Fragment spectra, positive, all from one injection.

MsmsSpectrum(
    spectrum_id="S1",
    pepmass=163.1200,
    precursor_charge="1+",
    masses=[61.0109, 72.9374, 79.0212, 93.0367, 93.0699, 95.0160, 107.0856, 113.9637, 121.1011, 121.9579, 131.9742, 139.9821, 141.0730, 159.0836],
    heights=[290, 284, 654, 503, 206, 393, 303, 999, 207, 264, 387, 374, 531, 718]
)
No confident formula. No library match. Eluted at 2.1 min.

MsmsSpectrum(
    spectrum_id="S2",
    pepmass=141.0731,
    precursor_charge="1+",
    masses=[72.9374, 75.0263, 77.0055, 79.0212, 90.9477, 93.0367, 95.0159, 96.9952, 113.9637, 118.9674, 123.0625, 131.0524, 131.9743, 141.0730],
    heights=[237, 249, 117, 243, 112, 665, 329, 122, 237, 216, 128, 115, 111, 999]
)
Losses from the precursor: H2O to 123.0625. No confident formula. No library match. Eluted at 2.1 min.

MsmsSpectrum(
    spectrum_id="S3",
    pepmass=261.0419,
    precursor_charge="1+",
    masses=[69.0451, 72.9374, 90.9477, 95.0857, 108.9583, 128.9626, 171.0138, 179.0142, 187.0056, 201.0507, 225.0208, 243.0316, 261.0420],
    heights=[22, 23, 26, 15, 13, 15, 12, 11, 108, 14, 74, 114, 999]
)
Reads as iron adduct ion (FeC9H17O5+). Confidence 0.53. Eluted at 2.0 min.

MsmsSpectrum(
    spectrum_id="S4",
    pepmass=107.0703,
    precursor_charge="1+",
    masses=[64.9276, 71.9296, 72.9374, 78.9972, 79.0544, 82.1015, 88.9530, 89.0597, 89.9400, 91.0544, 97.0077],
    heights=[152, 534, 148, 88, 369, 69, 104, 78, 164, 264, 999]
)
Ion formula probably C4H11O3+. This spectrum alone may not be enough to confirm it. Some main peaks are unassigned, so the spectrum may be mixed. Eluted at 1.8 min.

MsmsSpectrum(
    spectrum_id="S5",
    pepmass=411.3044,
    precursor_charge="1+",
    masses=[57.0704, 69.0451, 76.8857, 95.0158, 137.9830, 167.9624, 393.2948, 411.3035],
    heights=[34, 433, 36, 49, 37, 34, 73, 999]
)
Losses from the precursor: H2O to 393.2948. Small ions: 69.0451 C3H5N2+, 57.0704 C4H9+. Formula candidates: C23H43N2O2S+ (70% of fragment height); C19H43N2O7+ (69% of fragment height). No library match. Eluted at 1.9 min.

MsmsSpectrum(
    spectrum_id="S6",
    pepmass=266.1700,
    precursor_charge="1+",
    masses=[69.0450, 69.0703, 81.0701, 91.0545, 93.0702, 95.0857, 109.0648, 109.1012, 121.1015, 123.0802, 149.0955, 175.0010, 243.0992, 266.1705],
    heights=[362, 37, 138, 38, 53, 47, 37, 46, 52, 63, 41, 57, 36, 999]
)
Small ions: 121.1015 C9H13+, 109.1012 C8H13+, 95.0857 C7H11+, 93.0702 C7H9+, 91.0545 C7H7+, 81.0701 C6H9+, 69.0703 C5H9+, 69.0450 C3H5N2+. No confident formula. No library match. Eluted at 2.1 min.

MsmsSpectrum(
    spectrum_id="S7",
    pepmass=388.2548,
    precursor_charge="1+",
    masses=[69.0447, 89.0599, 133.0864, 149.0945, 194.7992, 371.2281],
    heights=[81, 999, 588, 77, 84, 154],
    assignment=["", "C4H9O2+", "C6H13O3+", "", "", "C16H35O9+ (loss of NH3)"]
)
[M+NH4]+ of C16H34O9, probably Octaethylene glycol, OCCOCCOCCOCCOCCOCCOCCOCCO. Confidence 0.88. Eluted at 1.9 min.
Ranked candidates for C16H34O9 [M+NH4]+: Octaethylene glycol, OCCOCCOCCOCCOCCOCCOCCOCCO: 0.88 | something else: 0.12

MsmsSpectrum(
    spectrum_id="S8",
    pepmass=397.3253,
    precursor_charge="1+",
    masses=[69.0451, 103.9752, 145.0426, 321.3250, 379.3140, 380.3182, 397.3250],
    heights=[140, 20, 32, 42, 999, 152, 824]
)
Losses from the precursor: H2O to 379.3140. Small ions: 69.0451 C3H5N2+. Formula candidates: C23H45N2OS+ (77% of fragment height). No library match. Eluted at 1.9 min.

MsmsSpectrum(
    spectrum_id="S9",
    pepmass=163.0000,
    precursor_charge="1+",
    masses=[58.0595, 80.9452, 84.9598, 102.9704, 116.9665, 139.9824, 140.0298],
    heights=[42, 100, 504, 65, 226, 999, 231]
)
Reads as inorganic or metal-containing ion. Confidence 0.80. Eluted at 1.2 min.

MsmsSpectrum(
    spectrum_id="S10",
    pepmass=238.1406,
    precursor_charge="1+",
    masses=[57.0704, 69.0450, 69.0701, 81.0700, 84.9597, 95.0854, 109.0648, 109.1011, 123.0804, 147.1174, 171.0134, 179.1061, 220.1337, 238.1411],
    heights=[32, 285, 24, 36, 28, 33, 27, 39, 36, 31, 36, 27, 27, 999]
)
Small ions: 109.1011 C8H13+, 95.0854 C7H11+, 81.0700 C6H9+, 69.0701 C5H9+, 57.0704 C4H9+. Formula candidates: C8H20N3O5+ (61% of fragment height). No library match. Eluted at 2.1 min.

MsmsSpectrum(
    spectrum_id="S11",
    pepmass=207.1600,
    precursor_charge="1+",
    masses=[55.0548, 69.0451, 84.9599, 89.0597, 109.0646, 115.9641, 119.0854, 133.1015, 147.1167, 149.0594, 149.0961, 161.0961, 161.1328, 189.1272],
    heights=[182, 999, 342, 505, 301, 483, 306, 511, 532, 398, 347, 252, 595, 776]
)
Ion formula probably C10H23O4+. This spectrum alone may not be enough to confirm it. Eluted at 2.1 min.

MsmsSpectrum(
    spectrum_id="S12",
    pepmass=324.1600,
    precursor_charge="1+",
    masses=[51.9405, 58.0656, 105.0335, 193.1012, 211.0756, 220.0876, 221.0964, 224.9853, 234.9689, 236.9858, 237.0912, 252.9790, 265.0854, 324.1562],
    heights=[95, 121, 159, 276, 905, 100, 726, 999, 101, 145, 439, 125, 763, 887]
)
Losses from the precursor: C3H9N to 265.0854. Small ions: 58.0656 C3H8N+. No confident formula. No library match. Eluted at 2.0 min.

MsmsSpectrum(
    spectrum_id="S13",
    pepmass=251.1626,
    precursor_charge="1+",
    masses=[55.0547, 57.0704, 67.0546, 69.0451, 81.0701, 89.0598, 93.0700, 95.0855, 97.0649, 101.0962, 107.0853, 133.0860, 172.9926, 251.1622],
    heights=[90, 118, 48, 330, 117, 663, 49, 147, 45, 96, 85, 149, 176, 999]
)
Small ions: 107.0853 C8H11+, 95.0855 C7H11+, 93.0700 C7H9+, 89.0598 C4H9O2+, 81.0701 C6H9+, 67.0546 C5H7+, 57.0704 C4H9+, 55.0547 C4H7+. Commonly read as 89.0598 (polyethylene glycol unit), though other structures fit. No confident formula. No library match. Eluted at 2.1 min.

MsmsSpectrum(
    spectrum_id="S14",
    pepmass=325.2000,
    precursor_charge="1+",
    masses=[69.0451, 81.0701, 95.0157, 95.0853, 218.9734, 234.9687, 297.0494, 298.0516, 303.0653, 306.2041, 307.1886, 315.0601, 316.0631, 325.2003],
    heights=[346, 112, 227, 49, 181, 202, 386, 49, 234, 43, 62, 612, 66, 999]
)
Ion formula probably C18H29O5+. This spectrum alone may not be enough to confirm it. Some main peaks are unassigned, so the spectrum may be mixed. Eluted at 2.1 min.

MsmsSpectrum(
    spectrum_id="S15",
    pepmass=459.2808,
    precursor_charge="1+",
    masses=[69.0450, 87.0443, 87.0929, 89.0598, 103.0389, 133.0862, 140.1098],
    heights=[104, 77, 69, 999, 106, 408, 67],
    assignment=["", "C4H7O2+", "", "C4H9O2+", "C4H7O3+", "C6H13O3+", ""]
)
[M+H]+ of C20H42O11, probably decaethylene glycol, OCCOCCOCCOCCOCCOCCOCCOCCOCCOCCO. Confidence 0.88. Eluted at 2.0 min.
Ranked candidates for C20H42O11 [M+H]+: decaethylene glycol, OCCOCCOCCOCCOCCOCCOCCOCCOCCOCCO: 0.88 | something else: 0.12

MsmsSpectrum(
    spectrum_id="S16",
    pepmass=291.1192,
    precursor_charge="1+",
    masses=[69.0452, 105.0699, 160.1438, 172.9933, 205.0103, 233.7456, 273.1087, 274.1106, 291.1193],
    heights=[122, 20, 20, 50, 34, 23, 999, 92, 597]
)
Losses from the precursor: H2O to 273.1087. Small ions: 69.0452 C3H5N2+. No confident formula. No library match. Eluted at 2.0 min.

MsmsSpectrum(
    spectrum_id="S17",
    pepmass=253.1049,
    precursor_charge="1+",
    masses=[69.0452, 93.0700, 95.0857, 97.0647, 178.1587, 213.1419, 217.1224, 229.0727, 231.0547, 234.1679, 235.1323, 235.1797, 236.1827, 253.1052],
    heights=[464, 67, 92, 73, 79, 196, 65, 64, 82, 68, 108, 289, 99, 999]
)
Ion formula probably C11H18NaO5+. This spectrum alone may not be enough to confirm it. Eluted at 2.0 min.

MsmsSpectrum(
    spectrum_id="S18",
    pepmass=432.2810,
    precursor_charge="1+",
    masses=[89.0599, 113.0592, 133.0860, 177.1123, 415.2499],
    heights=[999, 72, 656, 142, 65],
    assignment=["C4H9O2+", "C6H9O2+", "C6H13O3+", "C8H17O4+", ""]
)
[M+NH4]+ of C18H38O10; best candidate, uncertain: Nonaethylene glycol, OCCOCCOCCOCCOCCOCCOCCOCCOCCO. Confidence 0.52. Eluted at 1.9 min.
Ranked candidates for C18H38O10 [M+NH4]+: Nonaethylene glycol, OCCOCCOCCOCCOCCOCCOCCOCCOCCO: 0.52 | something else: 0.48

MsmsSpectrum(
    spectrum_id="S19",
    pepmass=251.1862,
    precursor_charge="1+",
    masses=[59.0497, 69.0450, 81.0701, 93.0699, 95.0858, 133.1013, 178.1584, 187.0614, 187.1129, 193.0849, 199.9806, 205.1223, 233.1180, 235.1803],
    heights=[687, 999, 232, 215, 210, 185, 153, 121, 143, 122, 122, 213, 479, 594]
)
Small ions: 69.0450 C3H5N2+, 59.0497 C3H7O+. No confident formula. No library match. Eluted at 2.0 min.

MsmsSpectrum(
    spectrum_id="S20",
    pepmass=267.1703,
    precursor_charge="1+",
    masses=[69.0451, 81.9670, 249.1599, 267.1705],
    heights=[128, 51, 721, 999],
    assignment=["C3H5N2+ (loss of C11H18O3)", "", "C14H21N2O2+ (loss of H2O)", "C14H23N2O3+ precursor"]
)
Ion formula probably C14H23N2O3+. Confidence 0.88. Eluted at 1.9 min.

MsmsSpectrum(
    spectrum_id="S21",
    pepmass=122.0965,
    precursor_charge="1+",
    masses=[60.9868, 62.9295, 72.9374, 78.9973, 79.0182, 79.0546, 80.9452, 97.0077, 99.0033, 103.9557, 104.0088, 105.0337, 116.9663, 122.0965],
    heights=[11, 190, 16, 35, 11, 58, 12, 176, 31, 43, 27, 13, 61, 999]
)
Ion formula probably C8H12N+. This spectrum alone may not be enough to confirm it. Eluted at 1.6 min.

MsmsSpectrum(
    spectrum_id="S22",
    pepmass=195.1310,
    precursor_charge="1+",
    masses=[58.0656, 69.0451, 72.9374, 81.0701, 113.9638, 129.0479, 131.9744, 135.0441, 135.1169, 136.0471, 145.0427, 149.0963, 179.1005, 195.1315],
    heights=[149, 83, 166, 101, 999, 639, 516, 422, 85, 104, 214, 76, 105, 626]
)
No confident formula. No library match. Eluted at 2.0 min.

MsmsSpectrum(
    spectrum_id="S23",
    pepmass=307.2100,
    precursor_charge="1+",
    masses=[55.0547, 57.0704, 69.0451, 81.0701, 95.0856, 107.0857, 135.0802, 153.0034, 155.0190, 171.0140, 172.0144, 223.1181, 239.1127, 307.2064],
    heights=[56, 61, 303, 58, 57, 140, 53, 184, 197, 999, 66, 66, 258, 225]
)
Small ions: 107.0857 C8H11+, 95.0856 C7H11+, 81.0701 C6H9+, 69.0451 C3H5N2+, 57.0704 C4H9+, 55.0547 C4H7+. No confident formula. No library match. Eluted at 2.1 min.

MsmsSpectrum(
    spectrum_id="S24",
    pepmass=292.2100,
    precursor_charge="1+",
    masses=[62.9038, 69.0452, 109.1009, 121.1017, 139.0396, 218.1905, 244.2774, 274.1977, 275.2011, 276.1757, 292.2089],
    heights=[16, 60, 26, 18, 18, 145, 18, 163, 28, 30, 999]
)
Small ions: 121.1017 C9H13+, 109.1009 C8H13+, 69.0452 C3H5N2+. No confident formula. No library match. Eluted at 2.1 min.

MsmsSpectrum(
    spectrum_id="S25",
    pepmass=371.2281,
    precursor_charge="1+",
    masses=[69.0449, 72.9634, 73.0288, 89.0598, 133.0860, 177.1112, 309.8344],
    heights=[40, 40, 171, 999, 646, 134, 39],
    assignment=["", "", "C3H5O2+", "C4H9O2+", "C6H13O3+", "C8H17O4+ (loss of C8H18O5)", ""]
)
[M+H]+ of C16H34O9; best candidate, uncertain: Octaethylene glycol, OCCOCCOCCOCCOCCOCCOCCOCCO. Confidence 0.65. Eluted at 1.9 min.
Ranked candidates for C16H34O9 [M+H]+: Octaethylene glycol, OCCOCCOCCOCCOCCOCCOCCOCCO: 0.65 | something else: 0.35

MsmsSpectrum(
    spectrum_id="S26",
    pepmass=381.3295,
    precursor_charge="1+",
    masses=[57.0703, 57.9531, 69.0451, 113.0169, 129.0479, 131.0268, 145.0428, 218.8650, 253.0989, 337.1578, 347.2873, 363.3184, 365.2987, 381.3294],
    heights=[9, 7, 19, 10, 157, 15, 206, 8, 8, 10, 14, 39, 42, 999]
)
Losses from the precursor: H2O to 363.3184. Small ions: 69.0451 C3H5N2+. No confident formula. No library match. Eluted at 2.1 min.

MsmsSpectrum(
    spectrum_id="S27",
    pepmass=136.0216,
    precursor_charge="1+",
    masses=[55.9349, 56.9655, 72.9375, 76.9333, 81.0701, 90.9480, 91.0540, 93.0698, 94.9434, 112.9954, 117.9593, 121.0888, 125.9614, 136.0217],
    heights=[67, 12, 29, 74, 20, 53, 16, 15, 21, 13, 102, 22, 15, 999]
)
Reads as inorganic or metal-containing ion. Confidence 0.80. Eluted at 1.6 min.

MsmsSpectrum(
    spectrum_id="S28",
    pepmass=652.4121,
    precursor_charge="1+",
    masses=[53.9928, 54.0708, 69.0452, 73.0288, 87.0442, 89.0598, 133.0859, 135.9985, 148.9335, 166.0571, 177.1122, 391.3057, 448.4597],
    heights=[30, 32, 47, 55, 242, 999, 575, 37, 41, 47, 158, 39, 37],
    assignment=["", "", "", "C3H5O2+", "C4H7O2+", "C4H9O2+", "C6H13O3+", "", "", "", "C8H17O4+", "", ""]
)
[M+NH4]+ of C28H58O15, probably HO-PEG14-OH, OCCOCCOCCOCCOCCOCCOCCOCCOCCOCCOCCOCCOCCOCCO. Confidence 0.84. Eluted at 2.0 min.
Ranked candidates for C28H58O15 [M+NH4]+: HO-PEG14-OH, OCCOCCOCCOCCOCCOCCOCCOCCOCCOCCOCCOCCOCCOCCO: 0.84 | something else: 0.16

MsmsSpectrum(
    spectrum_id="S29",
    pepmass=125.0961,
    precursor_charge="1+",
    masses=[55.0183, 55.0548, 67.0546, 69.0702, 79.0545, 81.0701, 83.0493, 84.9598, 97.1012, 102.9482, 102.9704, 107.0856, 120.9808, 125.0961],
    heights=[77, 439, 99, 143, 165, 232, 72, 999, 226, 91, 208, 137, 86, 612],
    assignment=["C3H3O+ (loss of C5H10)", "C4H7+ (loss of C4H6O)", "C5H7+ (loss of C3H6O)", "C5H9+ (loss of C3H4O)", "C6H7+ (loss of C2H6O)", "C6H9+ (loss of C2H4O)", "C5H7O+ (loss of C3H6)", "", "C7H13+ (loss of CO)", "", "", "C8H11+ (loss of H2O)", "", "C8H13O+ precursor"]
)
Ion C8H13O+, likely [M+H]+ of C8H12O; structure open. Confidence 0.74. Eluted at 2.0 min.
Ranked candidates for C8H12O [M+H]+: 3,5-Dimethyl-2-cyclohexen-1-one, CC1=CC(=O)CC(C)C1: 0.07 | 3,4-dimethylcyclohex-2-en-1-one, CC1=CC(=O)CCC1C: 0.06 | 2,5-dimethylcyclohex-2-en-1-one, CC1=CCC(C)CC1=O: 0.05 | something else: 0.82

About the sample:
Acquired on: Q Exactive
Method: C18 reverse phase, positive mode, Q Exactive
Run type: blank
Study: ONR Primary - Rat - plasma
Tags: GNPS, ONR, sleep, metabolomics
